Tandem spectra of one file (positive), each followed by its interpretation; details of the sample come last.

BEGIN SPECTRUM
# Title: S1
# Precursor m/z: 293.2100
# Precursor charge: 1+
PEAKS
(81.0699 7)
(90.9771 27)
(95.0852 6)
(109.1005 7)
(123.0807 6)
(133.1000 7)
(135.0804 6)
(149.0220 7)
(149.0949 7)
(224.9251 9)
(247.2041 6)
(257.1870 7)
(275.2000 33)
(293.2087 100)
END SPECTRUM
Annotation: Precursor loses H2O to 275.2000. Low-mass fragments fit 135.0804 C9H11O+, 123.0807 C8H11O+, 95.0852 C7H11+, 81.0699 C6H9+. No formula scored well. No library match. It comes off at 5.8 min. Energy setting: 25.

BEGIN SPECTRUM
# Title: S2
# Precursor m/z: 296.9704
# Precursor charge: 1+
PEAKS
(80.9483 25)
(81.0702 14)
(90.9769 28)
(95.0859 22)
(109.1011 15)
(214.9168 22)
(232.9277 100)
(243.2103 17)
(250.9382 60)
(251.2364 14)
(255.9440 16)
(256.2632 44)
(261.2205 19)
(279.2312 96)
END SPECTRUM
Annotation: Low-mass fragments fit 95.0859 C7H11+, 81.0702 C6H9+. No formula scored well. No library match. The spectrum may be mixed. It comes off at 5.8 min. Energy setting: 25.

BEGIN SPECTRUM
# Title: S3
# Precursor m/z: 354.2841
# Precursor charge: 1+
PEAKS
(87.0442 6) C4H7O2+
(90.9771 11)
(101.0967 2)
(103.0755 100) C5H11O2+
(119.0701 6) C5H11O3+
(163.1320 4)
(175.1324 7) C9H19O3+
(199.9648 8)
(258.8946 3)
(285.0078 3)
(307.9149 3)
(309.2780 3)
(325.8739 6)
(354.2796 4)
END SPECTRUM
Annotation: Tentative composition C17H40NO6+. Confidence 0.67. It comes off at 5.7 min. Energy setting: 25.
Structure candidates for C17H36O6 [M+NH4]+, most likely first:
- CCCCOCCOCCOCOCCOCCOCCCC, p=0.33
- not listed, p=0.67

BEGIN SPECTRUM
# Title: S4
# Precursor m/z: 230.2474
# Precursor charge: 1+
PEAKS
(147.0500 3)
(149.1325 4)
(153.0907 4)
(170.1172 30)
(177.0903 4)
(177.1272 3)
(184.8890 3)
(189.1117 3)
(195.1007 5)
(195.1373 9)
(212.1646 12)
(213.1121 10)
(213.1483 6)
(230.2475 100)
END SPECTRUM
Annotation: Tentative composition C14H32NO+. This spectrum alone may not be enough to confirm it. It comes off at 5.8 min. Energy setting: 25.

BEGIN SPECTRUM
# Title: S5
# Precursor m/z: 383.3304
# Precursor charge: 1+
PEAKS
(80.9481 3)
(81.0703 5) C6H9+
(83.0861 3) C6H11+
(85.1017 2) C6H13+
(90.9768 5)
(95.0857 4) C7H11+
(109.1015 3) C8H13+
(123.1169 2) C9H15+
(164.9201 1)
(246.9460 3)
(301.8051 2)
(314.8472 3)
(327.0769 2)
(383.3299 100) C27H43O+ (precursor)
END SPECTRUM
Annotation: Tentative composition C27H43O+. This spectrum alone may not be enough to confirm it. Confidence 0.84. It comes off at 5.8 min. Energy setting: 25.
Structure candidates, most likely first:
- 3,5-cholestadien-7-one, CC(C)CCCC(C)C1CCC2C3C(=O)C=C4C=CCCC4(C)C3CCC12C as [M+H]+, p=0.27
- CC(C)CCCC(C)C1CCC2C3=CC=C4CC(=O)CCC4(C)C3CCC21C as [M+H]+, p=0.09
- 7-Oxocholesterol, CC(C)CCCC(C)C1CCC2C3C(=O)C=C4CC(O)CCC4(C)C3CCC12C as [M+H-H2O]+, p=0.04
- CC(C)CCCC(C)C1CCC2C3C(C=O)=C4C=CCCC4(C)C3CCC12C as [M+H]+, p=0.03
- not listed, p=0.57

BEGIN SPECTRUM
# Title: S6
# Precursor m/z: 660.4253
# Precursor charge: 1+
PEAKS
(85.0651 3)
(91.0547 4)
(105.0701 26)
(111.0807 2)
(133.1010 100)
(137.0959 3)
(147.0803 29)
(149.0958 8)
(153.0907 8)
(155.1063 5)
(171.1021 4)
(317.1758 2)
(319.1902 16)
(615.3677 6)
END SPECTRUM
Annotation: Ranked ion formulas (unconfirmed): C41H58NO6+ 0.62. Under C41H58NO6+: assigned ions: 615.3677 C39H51O6+, 319.1902 C19H27O4+, 171.1021 C9H15O3+, 155.1063 C9H15O2+, 153.0907 C9H13O2+, 149.0958 C10H13O+, 147.0803 C10H11O+, 133.1010 C10H13+, 105.0701 C8H9+, 91.0547 C7H7+. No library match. It comes off at 5.8 min. Energy setting: 25.

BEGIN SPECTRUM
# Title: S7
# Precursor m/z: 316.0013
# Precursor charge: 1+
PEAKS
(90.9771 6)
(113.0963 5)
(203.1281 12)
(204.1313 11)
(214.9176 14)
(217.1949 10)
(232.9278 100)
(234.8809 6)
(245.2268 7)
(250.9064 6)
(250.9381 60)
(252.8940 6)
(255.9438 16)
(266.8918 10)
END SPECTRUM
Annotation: Reads as inorganic or metal-containing ion. Confidence 0.80. It comes off at 5.8 min. Energy setting: 25.

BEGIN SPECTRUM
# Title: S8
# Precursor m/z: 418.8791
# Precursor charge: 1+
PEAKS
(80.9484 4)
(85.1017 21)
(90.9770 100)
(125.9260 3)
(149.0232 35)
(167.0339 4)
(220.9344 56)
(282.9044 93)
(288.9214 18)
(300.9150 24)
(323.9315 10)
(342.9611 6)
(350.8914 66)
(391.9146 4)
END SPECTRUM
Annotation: Reads as inorganic or metal-containing ion. Confidence 0.80. It comes off at 5.7 min. Energy setting: 25.

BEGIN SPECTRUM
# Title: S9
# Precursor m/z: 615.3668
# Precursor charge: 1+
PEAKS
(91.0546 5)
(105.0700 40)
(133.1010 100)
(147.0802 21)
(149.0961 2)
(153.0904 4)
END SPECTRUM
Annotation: Low-mass fragments fit 147.0802 C10H11O+, 133.1010 C10H13+, 105.0700 C8H9+, 91.0546 C7H7+. No formula scored well. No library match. It comes off at 5.7 min. Energy setting: 25.

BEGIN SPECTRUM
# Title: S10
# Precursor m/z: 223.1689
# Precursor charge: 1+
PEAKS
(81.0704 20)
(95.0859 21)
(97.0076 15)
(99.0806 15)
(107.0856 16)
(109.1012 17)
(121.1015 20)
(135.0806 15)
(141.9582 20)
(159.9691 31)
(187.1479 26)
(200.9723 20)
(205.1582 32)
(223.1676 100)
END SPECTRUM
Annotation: Precursor loses H2O to 205.1582, 2 H2O to 187.1479. Low-mass fragments fit 135.0806 C9H11O+, 121.1015 C9H13+, 109.1012 C8H13+, 107.0856 C8H11+, 99.0806 C6H11O+, 95.0859 C7H11+, 81.0704 C6H9+. No formula scored well. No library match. It comes off at 5.8 min. Energy setting: 25.

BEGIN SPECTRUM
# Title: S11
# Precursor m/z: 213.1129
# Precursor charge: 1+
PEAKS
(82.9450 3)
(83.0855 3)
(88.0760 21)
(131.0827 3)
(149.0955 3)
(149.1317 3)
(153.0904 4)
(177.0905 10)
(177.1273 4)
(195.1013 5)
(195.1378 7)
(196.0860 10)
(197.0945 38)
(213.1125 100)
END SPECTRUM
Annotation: Ion C12H13N4+, likely [M+H]+ of C12H12N4; structure open. It comes off at 5.8 min. Energy setting: 25.

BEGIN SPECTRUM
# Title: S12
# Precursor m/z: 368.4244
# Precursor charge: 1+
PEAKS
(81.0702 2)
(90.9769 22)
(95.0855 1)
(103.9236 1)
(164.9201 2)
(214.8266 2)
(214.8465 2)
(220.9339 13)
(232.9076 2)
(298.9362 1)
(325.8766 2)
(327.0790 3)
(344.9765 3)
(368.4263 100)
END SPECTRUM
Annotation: Low-mass fragments fit 95.0855 C7H11+, 81.0702 C6H9+. No formula scored well. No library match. It comes off at 5.7 min. Energy setting: 25.

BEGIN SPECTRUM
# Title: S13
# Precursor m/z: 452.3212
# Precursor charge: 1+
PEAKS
(89.0601 52) C4H9O2+
(90.9771 33)
(145.1219 68) C8H17O2+
(155.0701 53) C8H11O3+
(157.0861 15) C8H13O3+
(163.1327 100) C8H19O3+
(214.9356 13)
(217.1072 34) C10H17O5+
(239.1493 15) C10H23O6+
(255.1595 31)
(273.1687 17)
(316.8708 17)
(317.1971 54)
(338.8406 10)
END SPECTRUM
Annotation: [M+NH4]+ of C22H42O8; best candidate, uncertain: Bis[2-(2-butoxyethoxy)ethyl] hexandioate, CCCCOCCOCCOC(=O)CCCCC(=O)OCCOCCOCCCC. Confidence 0.65. It comes off at 5.7 min. Energy setting: 25.
Structure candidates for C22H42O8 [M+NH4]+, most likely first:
- Bis[2-(2-butoxyethoxy)ethyl] hexandioate, CCCCOCCOCCOC(=O)CCCCC(=O)OCCOCCOCCCC, p=0.65
- bis[2-(2-butoxyethoxy)ethyl] 2-propylpropanedioate, CCCCOCCOCCOC(=O)C(CCC)C(=O)OCCOCCOCCCC, p=0.03
- not listed, p=0.32

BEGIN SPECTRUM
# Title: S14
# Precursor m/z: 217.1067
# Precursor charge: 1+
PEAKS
(80.9483 33)
(89.0600 6) C4H9O2+
(90.9770 12)
(101.0597 4) C5H9O2+
(111.0441 24) C6H7O2+
(129.0545 9) C6H9O3+ (C4H8O2 lost)
(133.1009 7)
(143.0703 5) C7H11O3+ (C3H6O2 lost)
(147.1162 5)
(155.0700 63) C8H11O3+ (C2H6O2 lost)
(161.1323 4)
(173.0806 56) C8H13O4+ (C2H4O lost)
(199.0960 8) C10H15O4+ (H2O lost)
(217.1059 100) C10H17O5+ (precursor)
END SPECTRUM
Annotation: Ion C10H17O5+, likely [M+H]+ of C10H16O5; structure open. Confidence 0.79. It comes off at 5.7 min. Energy setting: 25.
Structure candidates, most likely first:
- Lactone G (AA-DEG), O=C1CCCCC(=O)OCCOCCO1 as [M+H]+, p=0.29
- bis(2-hydroxyethyl) hexanedioate, O=C(CCCCC(=O)OCCO)OCCO as [M+H-H2O]+, p=0.05
- not listed, p=0.66

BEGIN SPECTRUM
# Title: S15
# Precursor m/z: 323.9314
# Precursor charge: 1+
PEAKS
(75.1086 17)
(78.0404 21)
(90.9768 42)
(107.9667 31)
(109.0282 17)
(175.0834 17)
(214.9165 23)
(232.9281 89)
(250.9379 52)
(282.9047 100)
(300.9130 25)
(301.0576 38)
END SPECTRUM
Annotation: Reads as inorganic or metal-containing ion. Confidence 0.80. It comes off at 5.7 min. Energy setting: 25.

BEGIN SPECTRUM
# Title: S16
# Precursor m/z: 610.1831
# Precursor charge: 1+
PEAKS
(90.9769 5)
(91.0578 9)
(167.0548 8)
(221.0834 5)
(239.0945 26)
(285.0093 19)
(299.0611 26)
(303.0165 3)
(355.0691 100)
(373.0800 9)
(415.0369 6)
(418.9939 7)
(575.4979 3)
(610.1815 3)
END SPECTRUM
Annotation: Reads as siloxane background ion. Confidence 0.95. It comes off at 5.7 min. Energy setting: 25.

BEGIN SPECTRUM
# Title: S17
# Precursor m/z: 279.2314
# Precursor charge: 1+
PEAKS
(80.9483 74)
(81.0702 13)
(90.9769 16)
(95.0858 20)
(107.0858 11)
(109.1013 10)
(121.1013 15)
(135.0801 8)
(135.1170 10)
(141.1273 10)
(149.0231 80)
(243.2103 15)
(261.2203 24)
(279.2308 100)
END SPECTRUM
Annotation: Ion formula C18H31O2+; adduct and structure open. It comes off at 5.7 min. Energy setting: 25.

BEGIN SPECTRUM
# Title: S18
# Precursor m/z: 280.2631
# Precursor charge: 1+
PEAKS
(81.0702 7) C6H9+
(82.9454 22)
(83.0859 6) C6H11+
(90.9770 14)
(95.0857 9) C7H11+
(109.1013 8) C8H13+
(121.1010 6) C9H13+
(149.0226 8)
(150.0262 7)
(216.9509 8)
(234.9608 9)
(245.2262 11) C18H29+ (H2O + NH3 lost)
(263.2366 19) C18H31O+ (NH3 lost)
(280.2635 100) C18H34NO+ (precursor)
END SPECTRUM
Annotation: Ion formula C18H34NO+; adduct and structure open. This ion alone may not settle the call. Confidence 0.97. The spectrum may be mixed. It comes off at 5.7 min. Energy setting: 25.

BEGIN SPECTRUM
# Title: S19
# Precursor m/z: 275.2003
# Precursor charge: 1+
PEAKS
(90.9771 14)
(93.0700 5) C7H9+
(95.0857 5) C7H11+
(113.9632 5)
(119.0858 6) C9H11+
(131.0851 5) C10H11+
(133.1009 5) C10H13+
(147.1167 7) C11H15+
(173.1320 5) C13H17+
(191.1429 5) C13H19O+ (C5H8O lost)
(232.9290 5)
(239.1792 6) C18H23+ (2 H2O lost)
(257.1901 10) C18H25O+ (H2O lost)
(275.2005 100) C18H27O2+ (precursor)
END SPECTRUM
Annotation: Ion formula C18H27O2+; adduct and structure open. Confidence 1.00. The spectrum may be mixed. It comes off at 5.8 min. Energy setting: 25.

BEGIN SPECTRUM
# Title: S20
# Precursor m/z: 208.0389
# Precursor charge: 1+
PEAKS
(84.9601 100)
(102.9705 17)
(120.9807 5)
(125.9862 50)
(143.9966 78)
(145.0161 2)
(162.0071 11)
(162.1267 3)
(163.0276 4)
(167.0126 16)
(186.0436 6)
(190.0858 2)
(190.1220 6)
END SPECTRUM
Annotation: Reads as calcium adduct ion (CaC7H10N3O2+). Confidence 0.80. It comes off at 5.8 min. Energy setting: 25.

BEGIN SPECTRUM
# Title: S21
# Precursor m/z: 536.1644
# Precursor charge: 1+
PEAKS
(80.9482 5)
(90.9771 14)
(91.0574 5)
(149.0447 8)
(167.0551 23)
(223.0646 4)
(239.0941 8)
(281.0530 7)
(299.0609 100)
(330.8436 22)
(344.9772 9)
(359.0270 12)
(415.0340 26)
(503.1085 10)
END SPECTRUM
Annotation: Reads as siloxane background ion. Confidence 0.95. It comes off at 5.7 min. Energy setting: 25.

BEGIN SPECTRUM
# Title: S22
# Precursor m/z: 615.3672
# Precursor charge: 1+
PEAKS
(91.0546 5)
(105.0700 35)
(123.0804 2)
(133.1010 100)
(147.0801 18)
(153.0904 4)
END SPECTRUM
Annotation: Ranked ion formulas (unconfirmed): C39H51O6+ 0.78. If right, neutral C39H50O6, [M+H]+. Under C39H51O6+: assigned ions: 147.0801 C10H11O+, 133.1010 C10H13+, 105.0700 C8H9+, 91.0546 C7H7+. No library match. It comes off at 5.8 min. Energy setting: 25.

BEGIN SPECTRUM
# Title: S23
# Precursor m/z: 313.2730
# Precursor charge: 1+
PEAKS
(81.0702 8) C6H9+
(83.0860 6) C6H11+
(85.1017 7) C6H13+
(90.9769 5)
(95.0858 10) C7H11+
(97.1015 6) C7H13+
(109.1014 7) C8H13+
(123.1171 4) C9H15+
(217.1945 3) C16H25+ (C3H12O3 lost)
(248.9007 10)
(257.2468 4)
(266.9108 8)
(271.2254 14)
(313.2728 100) C19H37O3+ (precursor)
END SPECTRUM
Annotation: Ion formula C19H37O3+; adduct and structure open. Confidence 1.00. It comes off at 5.7 min. Energy setting: 25.

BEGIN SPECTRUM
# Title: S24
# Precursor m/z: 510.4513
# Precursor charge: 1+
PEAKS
(85.0288 42) C4H5O2+
(90.9767 4)
(92.0121 1)
(139.1261 1)
(215.2396 3)
(220.9354 2)
(238.2975 1)
(294.8769 1)
(306.8925 2)
(339.2539 1)
(350.8538 1)
(435.4310 1)
(451.3755 2)
(510.4511 100) C31H60NO4+ (precursor)
END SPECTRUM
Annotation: Tentatively the lipid CAR 24:1 (C31H60NO4, [M]+). Confidence 0.52. It comes off at 5.8 min. Energy setting: 25.

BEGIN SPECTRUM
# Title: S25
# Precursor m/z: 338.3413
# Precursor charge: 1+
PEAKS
(81.0703 9) C6H9+
(83.0860 11) C6H11+
(95.0859 11) C7H11+
(97.1014 14) C7H13+
(109.1011 9) C8H13+
(111.1164 9) C8H15+
(114.0916 5) C6H12NO+
(121.1013 6) C9H13+
(135.1167 9) C10H15+
(149.1324 10) C11H17+
(163.1482 6) C12H19+
(303.3039 19)
(321.3143 22)
(338.3414 100) C22H44NO+ (precursor)
END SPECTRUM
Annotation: Ion formula C22H44NO+; adduct and structure open. Confidence 1.00. It comes off at 5.8 min. Energy setting: 25.

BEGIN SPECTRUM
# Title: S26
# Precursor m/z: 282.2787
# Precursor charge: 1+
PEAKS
(81.0704 6) C6H9+
(83.0859 10) C6H11+
(95.0859 8) C7H11+
(97.1015 11) C7H13+
(109.1012 5) C8H13+
(111.1170 7) C8H15+
(114.0914 6) C6H12NO+
(121.1011 5) C9H13+
(135.1166 8) C10H15+
(149.1323 6) C11H17+
(163.1478 5)
(247.2417 21) C18H31+ (H2O + NH3 lost)
(265.2522 19) C18H33O+ (NH3 lost)
(282.2786 100) C18H36NO+ (precursor)
END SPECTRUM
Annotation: Tentatively the lipid FA 18:1 amide (C18H35NO, [M+H]+). Confidence 0.63. It comes off at 5.8 min. Energy setting: 25.

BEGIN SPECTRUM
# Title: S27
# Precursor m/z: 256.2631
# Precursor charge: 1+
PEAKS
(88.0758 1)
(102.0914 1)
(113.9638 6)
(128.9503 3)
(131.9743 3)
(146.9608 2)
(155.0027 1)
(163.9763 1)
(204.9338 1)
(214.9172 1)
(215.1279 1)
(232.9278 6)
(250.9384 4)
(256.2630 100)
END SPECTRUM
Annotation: Tentative composition C16H34NO+. This spectrum alone may not be enough to confirm it. It comes off at 5.7 min. Energy setting: 25.

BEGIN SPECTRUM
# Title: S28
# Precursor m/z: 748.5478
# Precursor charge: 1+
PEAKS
(184.0730 100) C5H15NO4P+
(185.0764 2)
(748.5474 7) C40H79NO9P+ (precursor)
END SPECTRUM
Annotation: Likely the lipid PC 32:1;O (C40H78NO9P, [M+H]+). Confidence 0.79. It comes off at 5.8 min. Energy setting: 25.

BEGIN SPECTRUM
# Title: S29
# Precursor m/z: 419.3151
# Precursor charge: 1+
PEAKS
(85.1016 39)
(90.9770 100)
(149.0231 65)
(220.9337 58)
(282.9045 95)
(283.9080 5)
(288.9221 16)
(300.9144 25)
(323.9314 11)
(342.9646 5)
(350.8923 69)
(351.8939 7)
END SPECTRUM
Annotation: Ion formula C26H43O4+; adduct and structure open. Some main peaks are unassigned, so the spectrum may be mixed. The spectrum may be mixed. It comes off at 5.7 min. Energy setting: 25.

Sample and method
Organism: Homo sapiens
Acquired on: ABI Sciex 6600 TripleTOF
Material: Cultured cells
Strain: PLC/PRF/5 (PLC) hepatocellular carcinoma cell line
Genotype: circLARP2 knockout
This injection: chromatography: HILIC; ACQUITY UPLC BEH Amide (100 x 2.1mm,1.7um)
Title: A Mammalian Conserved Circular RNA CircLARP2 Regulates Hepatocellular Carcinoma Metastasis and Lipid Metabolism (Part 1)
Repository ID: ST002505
